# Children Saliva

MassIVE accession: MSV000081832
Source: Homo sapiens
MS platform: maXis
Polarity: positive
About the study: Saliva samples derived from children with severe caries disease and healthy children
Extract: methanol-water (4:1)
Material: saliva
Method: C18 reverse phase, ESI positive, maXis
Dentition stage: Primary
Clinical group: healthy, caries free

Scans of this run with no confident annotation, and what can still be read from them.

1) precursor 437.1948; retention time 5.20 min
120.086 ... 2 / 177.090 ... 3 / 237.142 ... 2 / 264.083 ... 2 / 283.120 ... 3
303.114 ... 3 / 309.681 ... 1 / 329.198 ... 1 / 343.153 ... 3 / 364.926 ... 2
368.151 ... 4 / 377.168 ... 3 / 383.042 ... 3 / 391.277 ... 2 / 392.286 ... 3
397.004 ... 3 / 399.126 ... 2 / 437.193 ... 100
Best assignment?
Ion formula C24H30NaO6+; adduct and structure open. This ion alone may not settle the call.

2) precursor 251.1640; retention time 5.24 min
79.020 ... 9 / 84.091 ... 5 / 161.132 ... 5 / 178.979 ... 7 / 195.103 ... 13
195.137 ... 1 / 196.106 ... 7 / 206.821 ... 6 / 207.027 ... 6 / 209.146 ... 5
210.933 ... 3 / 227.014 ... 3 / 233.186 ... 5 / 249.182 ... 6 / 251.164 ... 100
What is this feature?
Ion formula probably C15H23O3+.

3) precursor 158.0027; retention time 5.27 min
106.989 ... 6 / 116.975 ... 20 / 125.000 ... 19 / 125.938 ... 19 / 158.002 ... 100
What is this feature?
Reads as inorganic or metal-containing ion. A better scan would help confirm this.

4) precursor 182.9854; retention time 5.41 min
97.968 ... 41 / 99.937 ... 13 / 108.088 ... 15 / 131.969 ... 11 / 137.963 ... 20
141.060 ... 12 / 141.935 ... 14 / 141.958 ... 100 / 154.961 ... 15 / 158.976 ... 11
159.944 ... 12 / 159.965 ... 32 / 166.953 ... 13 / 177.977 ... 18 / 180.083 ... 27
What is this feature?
Reads as inorganic or metal-containing ion. A better scan would help confirm this.

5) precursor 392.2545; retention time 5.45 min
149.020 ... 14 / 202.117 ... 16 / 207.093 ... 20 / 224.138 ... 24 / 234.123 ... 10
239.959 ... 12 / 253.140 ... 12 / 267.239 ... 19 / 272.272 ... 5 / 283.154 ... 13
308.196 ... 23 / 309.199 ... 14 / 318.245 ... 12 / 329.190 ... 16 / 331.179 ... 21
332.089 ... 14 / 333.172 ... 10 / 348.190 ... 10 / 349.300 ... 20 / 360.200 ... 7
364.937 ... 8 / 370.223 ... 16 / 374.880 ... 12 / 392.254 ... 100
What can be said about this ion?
Ion formula probably C21H34N3O4+. The call may need more than this one scan.

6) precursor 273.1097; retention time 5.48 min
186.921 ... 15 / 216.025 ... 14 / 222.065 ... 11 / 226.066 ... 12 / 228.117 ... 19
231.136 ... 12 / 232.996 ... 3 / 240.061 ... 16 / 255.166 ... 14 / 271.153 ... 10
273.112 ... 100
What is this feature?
Ion formula C14H18NaO4+; adduct and structure open. This ion alone may not settle the call.

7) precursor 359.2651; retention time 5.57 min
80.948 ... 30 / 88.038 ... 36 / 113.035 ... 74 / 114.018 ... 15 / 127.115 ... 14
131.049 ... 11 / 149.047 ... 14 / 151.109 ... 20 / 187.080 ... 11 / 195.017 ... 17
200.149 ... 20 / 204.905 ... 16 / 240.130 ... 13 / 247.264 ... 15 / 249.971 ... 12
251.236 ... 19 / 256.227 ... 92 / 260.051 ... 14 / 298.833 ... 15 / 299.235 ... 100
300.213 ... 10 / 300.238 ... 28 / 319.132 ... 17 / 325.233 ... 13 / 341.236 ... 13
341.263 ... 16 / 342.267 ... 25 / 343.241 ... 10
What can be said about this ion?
Tentative formulas, best first: C17H35N4O4+ 0.15. By mass alone: 114.018 C4H4NO3+.

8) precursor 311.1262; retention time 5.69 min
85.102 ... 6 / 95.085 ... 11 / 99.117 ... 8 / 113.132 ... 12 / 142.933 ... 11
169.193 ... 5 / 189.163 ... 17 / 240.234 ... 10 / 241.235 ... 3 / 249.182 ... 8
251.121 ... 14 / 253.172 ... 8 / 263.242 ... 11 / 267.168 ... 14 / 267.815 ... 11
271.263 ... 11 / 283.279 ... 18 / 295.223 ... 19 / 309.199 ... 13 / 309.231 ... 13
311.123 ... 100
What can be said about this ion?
By mass alone: 113.132 C8H17+, 99.117 C7H15+, 95.085 C7H11+, 85.102 C6H13+.

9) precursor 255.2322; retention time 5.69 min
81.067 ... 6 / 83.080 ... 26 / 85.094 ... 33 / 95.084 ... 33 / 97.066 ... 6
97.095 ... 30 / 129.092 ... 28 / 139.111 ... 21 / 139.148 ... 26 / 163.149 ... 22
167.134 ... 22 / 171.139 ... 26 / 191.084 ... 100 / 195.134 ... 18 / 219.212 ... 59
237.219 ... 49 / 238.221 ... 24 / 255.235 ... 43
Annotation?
Ion formula probably C16H31O2+. Much of the strong signal is not assigned to this ion.

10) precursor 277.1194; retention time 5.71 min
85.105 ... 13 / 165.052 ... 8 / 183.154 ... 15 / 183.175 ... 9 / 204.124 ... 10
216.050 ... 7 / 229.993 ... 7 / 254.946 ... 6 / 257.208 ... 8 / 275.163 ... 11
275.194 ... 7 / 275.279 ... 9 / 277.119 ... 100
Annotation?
Ion formula probably C17H18NaO2+. This ion alone may not settle the call.

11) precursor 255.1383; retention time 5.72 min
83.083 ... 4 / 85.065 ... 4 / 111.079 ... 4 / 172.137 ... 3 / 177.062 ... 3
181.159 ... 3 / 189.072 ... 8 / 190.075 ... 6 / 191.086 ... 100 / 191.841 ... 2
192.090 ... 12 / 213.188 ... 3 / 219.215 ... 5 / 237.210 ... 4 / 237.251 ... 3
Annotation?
C17H19O2+; most likely C17H18O2 as [M+H]+. No structure assigned. A better scan would help confirm this.
Assigned peaks: m/z 191.086 C15H11+ (loss of C2H8O2) | m/z 85.065 C5H9O+
Structure candidates for C17H18O2 [M+H]+, most likely first: 9,9-bis(methoxymethyl)fluorene, COCC1(COC)c2ccccc2-c2ccccc21 21% | 1,2-dimethoxy-4-[2-(4-methylphenyl)ethenyl]benzene, COc1ccc(C=Cc2ccc(C)cc2)cc1OC 3% | not listed 76%

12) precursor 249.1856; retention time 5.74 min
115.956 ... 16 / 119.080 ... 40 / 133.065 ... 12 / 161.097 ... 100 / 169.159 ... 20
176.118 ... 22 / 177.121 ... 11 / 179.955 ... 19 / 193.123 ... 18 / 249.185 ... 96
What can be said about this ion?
Ion formula probably C16H25O2+.
Assigned peaks: m/z 249.185 C16H25O2+ (precursor) | m/z 193.123 C12H17O2+ (loss of C4H8) | m/z 176.118 C12H16O+• | m/z 169.159 C11H21O+ (loss of C5H4O) | m/z 161.097 C11H13O+ (loss of C5H12O) | m/z 133.065 C9H9O+
Structure candidates for C16H24O2 [M+H]+, most likely first: 2,5-bis(2-methylbutan-2-yl)cyclohexa-2,5-diene-1,4-dione, CCC(C)(C)C1=CC(=O)C(C(C)(C)CC)=CC1=O 22% | 2,5-bis(3-methylbutyl)cyclohexa-2,5-diene-1,4-dione, CC(C)CCC1=CC(=O)C(CCC(C)C)=CC1=O 7% | CC1=C2CC(C(C)(C)CO)CCC2(C)C=CC1=O (in silico) 3% | not listed 68%

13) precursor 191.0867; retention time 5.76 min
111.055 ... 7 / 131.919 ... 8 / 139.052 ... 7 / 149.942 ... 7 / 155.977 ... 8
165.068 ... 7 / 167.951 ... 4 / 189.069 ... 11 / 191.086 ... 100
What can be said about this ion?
Ion formula C15H11+; adduct and structure open. A better scan would help confirm this.

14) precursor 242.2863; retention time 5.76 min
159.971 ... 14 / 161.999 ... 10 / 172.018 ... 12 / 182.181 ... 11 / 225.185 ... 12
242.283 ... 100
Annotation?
Ion formula C16H36N+; adduct and structure open. A better scan would help confirm this.

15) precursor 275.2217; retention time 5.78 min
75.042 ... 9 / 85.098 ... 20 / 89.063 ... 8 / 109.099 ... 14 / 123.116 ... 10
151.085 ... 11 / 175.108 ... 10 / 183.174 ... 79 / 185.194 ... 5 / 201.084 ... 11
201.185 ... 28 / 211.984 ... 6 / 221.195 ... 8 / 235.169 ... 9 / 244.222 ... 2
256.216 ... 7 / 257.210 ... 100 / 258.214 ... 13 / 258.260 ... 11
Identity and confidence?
[M+H]+ of MG 12:0, C15H30O4. A better scan would help confirm this.
Assigned peaks: m/z 257.210 C15H29O3+ (loss of H2O) | m/z 201.185 C12H25O2+ (loss of C3H6O2) | m/z 183.174 C12H23O+ (loss of C3H8O3) | m/z 123.116 C9H15+

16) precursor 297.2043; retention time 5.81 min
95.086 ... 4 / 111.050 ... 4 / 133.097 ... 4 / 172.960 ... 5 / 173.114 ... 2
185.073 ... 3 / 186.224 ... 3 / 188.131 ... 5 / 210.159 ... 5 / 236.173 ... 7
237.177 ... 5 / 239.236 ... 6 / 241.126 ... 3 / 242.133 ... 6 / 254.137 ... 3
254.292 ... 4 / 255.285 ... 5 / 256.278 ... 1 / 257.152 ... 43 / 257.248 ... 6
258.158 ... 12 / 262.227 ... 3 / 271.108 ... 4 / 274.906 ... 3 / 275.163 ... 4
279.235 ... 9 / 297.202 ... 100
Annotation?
Ion formula C15H30NaO4+; adduct and structure open. This ion alone may not settle the call.

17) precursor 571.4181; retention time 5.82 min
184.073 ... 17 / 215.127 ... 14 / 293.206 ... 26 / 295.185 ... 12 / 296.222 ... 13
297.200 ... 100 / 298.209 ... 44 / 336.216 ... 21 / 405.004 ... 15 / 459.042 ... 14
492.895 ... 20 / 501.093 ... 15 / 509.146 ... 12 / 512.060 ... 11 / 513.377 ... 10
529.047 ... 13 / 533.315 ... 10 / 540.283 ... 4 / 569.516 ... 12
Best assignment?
Ion formula C30H60NaO8+; adduct and structure open. This ion alone may not settle the call. Much of the strong signal is not assigned to this ion.

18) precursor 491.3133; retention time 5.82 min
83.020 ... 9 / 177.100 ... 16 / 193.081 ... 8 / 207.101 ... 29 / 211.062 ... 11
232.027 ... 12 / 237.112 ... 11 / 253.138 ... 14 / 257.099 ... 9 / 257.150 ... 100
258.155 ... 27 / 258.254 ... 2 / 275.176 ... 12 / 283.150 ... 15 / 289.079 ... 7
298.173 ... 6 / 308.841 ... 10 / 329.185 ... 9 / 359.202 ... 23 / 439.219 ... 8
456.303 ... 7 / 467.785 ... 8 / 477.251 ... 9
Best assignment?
Ion formula probably C30H44NaO4+. A better scan would help confirm this.
Assigned peaks: m/z 257.150 C15H22NaO2+ | m/z 237.112 C13H17O4+ | m/z 207.101 C12H15O3+

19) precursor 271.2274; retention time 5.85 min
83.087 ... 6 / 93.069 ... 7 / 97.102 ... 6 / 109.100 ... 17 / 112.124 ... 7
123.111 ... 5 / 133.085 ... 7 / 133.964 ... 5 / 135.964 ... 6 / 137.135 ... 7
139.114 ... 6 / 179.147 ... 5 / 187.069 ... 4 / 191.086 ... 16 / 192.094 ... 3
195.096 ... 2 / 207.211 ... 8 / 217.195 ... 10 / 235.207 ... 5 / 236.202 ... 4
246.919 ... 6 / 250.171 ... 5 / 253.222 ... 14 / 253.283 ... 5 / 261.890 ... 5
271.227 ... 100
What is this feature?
Ion formula probably C16H31O3+.
